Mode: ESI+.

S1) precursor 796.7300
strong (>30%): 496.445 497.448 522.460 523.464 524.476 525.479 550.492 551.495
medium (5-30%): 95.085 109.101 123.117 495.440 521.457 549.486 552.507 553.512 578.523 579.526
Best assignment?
Tentative composition C49H96NO6+. The selected precursor is its M+2 isotope peak. Retention 1625 s.

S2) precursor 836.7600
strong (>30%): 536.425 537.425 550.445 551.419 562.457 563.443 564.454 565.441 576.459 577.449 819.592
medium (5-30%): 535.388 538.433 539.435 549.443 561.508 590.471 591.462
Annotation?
Tentative composition C52H100NO6+. The selected precursor is its M+2 isotope peak. Retention 1642 s.

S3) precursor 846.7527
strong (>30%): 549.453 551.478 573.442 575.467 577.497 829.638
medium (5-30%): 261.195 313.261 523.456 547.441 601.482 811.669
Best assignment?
Composition C53H100NO6+; not identified further. This scan alone may not settle the call. Some main peaks are unassigned, so the spectrum may be mixed. Retention 1646 s.

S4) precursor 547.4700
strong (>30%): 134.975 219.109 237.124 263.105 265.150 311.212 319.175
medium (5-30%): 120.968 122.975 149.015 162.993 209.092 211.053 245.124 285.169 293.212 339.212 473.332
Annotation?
Tentative composition C35H63O4+. This scan alone may not settle the call. Some main peaks are unassigned, so the spectrum may be mixed. Retention 1630 s.

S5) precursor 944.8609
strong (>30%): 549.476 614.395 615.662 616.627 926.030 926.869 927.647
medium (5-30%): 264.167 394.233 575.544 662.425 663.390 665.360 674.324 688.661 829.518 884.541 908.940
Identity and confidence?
Tentative composition C60H114NO6+. Retention 1660 s.

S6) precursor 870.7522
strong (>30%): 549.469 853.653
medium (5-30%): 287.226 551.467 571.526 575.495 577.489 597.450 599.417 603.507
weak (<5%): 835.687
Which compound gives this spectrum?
Tentative composition C55H100NO6+. Some main peaks are unassigned, so the spectrum may be mixed. Retention 1625 s.

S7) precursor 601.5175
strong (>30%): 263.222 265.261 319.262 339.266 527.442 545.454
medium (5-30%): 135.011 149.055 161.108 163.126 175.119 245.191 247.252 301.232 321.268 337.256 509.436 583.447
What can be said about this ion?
Tentative composition C39H69O4+. This scan alone may not settle the call. Retention 1659 s.

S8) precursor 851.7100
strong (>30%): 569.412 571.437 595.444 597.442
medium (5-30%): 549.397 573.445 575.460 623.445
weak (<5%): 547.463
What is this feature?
Composition C53H96NaO6+; not identified further. This scan alone may not settle the call. Retention 1629 s.

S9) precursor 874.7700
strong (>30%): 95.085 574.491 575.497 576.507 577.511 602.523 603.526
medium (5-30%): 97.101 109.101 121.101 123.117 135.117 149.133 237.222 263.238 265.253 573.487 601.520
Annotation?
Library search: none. No confident formula. Low-mass fragments fit 149.133 C11H17+, 135.117 C10H15+, 123.117 C9H15+, 121.101 C9H13+, 109.101 C8H13+, 97.101 C7H13+, 95.085 C7H11+. Retention 1627 s.

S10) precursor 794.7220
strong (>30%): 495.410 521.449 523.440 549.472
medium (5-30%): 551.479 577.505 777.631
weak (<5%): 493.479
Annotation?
Tentative composition C49H96NO6+. Some main peaks are unassigned, so the spectrum may be mixed. Retention 1634 s.

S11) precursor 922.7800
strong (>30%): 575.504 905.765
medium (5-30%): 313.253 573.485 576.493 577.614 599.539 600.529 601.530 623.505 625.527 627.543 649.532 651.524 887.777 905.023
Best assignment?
Composition C59H104NO6+; not identified further. This scan alone may not settle the call. Retention 1619 s.

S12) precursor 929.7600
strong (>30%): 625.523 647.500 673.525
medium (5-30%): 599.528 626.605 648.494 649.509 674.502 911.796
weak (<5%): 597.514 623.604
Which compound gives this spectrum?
C59H102NaO6+; most likely C59H102O6 as [M+Na]+. No structure assigned. Retention 1650 s.

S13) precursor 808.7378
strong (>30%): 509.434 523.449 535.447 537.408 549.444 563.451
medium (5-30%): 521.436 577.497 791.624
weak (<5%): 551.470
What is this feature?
Tentative composition C50H98NO6+. This scan alone may not settle the call. Some main peaks are unassigned, so the spectrum may be mixed. Retention 1639 s.

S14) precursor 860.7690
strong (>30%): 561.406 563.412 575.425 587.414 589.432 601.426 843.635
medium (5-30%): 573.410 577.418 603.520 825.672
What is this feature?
Tentative composition C54H102NO6+. This scan alone may not settle the call. Some main peaks are unassigned, so the spectrum may be mixed. Retention 1647 s.

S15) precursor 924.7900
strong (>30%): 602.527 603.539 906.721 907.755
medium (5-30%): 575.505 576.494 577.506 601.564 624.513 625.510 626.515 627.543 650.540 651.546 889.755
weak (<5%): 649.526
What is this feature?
Composition C59H104NO6+; not identified further. The selected precursor is its M+2 isotope peak. Retention 1623 s.

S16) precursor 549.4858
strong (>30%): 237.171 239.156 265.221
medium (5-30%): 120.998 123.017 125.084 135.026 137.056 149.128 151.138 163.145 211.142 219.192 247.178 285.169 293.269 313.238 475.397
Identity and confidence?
Composition C35H65O4+; not identified further. This scan alone may not settle the call. Some main peaks are unassigned, so the spectrum may be mixed. Retention 1656 s.

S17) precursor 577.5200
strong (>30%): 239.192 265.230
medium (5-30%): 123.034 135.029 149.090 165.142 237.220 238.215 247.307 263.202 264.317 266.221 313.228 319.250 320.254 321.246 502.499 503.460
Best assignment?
Composition C37H69O4+; not identified further. This scan alone may not settle the call. Some main peaks are unassigned, so the spectrum may be mixed. Retention 1657 s.

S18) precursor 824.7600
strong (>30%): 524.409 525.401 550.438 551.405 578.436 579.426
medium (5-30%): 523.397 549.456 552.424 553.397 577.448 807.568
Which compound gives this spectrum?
Composition C51H100NO6+; not identified further. The selected precursor is its M+2 isotope peak. Retention 1654 s.

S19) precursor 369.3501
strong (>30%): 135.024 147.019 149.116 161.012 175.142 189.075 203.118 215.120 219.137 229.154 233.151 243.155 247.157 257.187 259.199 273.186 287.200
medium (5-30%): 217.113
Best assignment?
Composition C27H45+; not identified further. This scan alone may not settle the call. Some main peaks are unassigned, so the spectrum may be mixed. Retention 1652 s.

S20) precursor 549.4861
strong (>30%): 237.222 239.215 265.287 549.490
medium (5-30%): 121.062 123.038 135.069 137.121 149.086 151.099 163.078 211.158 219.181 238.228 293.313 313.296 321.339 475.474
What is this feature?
Composition C35H65O4+; not identified further. This scan alone may not settle the call. Retention 1627 s.

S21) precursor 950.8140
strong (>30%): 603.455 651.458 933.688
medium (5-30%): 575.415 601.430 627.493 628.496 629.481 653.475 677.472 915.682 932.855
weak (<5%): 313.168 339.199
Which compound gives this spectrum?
Tentative composition C61H108NO6+. This scan alone may not settle the call. Some main peaks are unassigned, so the spectrum may be mixed. Retention 1649 s.

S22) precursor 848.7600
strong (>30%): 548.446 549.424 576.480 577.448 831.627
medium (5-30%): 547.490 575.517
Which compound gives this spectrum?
Tentative composition C53H100NO6+. The selected precursor is its M+2 isotope peak. Retention 1623 s.

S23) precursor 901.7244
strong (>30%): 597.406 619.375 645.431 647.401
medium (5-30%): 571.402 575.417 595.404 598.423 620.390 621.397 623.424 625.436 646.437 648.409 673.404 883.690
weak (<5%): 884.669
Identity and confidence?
Composition C57H98NaO6+; not identified further. This scan alone may not settle the call. Some main peaks are unassigned, so the spectrum may be mixed. Retention 1619 s.

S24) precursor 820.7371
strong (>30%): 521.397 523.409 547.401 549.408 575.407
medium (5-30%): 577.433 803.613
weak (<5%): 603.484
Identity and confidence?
Composition C51H98NO6+; not identified further. This scan alone may not settle the call. Some main peaks are unassigned, so the spectrum may be mixed. Retention 1631 s.

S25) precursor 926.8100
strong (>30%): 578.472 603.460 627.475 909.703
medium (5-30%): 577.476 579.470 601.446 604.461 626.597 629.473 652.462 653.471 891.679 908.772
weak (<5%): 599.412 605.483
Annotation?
Tentative composition C59H106NO6+. The selected precursor is its M+2 isotope peak. Retention 1662 s.

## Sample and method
Sample origin: Homo sapiens
Acquired on: LTQ Velos ETD
Preparation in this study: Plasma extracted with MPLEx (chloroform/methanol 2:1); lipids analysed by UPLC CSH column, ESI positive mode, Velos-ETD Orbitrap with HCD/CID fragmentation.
Material: blood plasma
Clinical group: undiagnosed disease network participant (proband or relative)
Method: LC-MS/MS lipidomics, positive mode
Dataset: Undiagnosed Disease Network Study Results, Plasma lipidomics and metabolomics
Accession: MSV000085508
